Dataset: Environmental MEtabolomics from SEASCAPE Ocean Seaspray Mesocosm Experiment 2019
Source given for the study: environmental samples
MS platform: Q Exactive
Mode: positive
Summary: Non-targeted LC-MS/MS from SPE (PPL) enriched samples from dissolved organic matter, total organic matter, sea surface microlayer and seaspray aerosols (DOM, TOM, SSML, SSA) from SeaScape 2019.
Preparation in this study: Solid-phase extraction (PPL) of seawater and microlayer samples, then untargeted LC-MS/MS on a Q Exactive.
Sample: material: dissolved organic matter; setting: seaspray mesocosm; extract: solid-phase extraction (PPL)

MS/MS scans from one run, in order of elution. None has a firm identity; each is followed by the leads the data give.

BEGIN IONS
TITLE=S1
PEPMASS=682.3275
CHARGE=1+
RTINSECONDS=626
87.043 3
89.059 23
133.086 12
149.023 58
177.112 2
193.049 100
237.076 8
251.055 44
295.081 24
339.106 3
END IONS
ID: By mass alone: 133.086 C6H13O3+, 89.059 C4H9O2+. Commonly read as 89.059 (polyethylene glycol unit), though other structures fit. Formula: undetermined. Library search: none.

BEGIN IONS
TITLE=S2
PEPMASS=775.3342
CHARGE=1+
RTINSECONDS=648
52.976 3
53.957 3
89.060 5 C4H9O2+
96.018 3
106.142 4
110.072 6
113.148 3
138.075 3
166.881 3
224.223 3
227.052 4 C8H12NaO6+
252.092 4 C20H12+•
311.814 3
419.228 3 C20H35O9+
507.277 34
508.278 4
609.312 7 C28H49O14+
719.716 4
775.334 100 C34H56NaO18+ (precursor)
END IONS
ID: C34H56NaO18+; most likely C17H28O9 as [2M+Na]+. No structure assigned. Another ion of the same compound would help confirm this.

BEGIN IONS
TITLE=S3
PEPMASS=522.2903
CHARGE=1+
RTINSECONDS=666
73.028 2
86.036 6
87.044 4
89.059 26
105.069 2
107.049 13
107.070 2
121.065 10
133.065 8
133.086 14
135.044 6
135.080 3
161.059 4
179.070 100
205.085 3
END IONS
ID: By mass alone: 133.086 C6H13O3+, 121.065 C8H9O+, 107.049 C7H7O+, 89.059 C4H9O2+. Commonly read as 89.059 (polyethylene glycol unit), though other structures fit. Formula: undetermined. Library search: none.

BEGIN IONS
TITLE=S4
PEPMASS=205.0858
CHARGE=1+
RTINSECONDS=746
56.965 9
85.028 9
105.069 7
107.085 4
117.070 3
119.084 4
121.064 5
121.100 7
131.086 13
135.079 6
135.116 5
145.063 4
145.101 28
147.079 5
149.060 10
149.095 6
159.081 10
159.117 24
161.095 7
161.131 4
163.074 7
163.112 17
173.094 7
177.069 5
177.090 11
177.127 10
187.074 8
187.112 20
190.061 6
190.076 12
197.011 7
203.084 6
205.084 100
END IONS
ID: Composition C12H13O3+; not identified further. Another ion of the same compound would help confirm this.
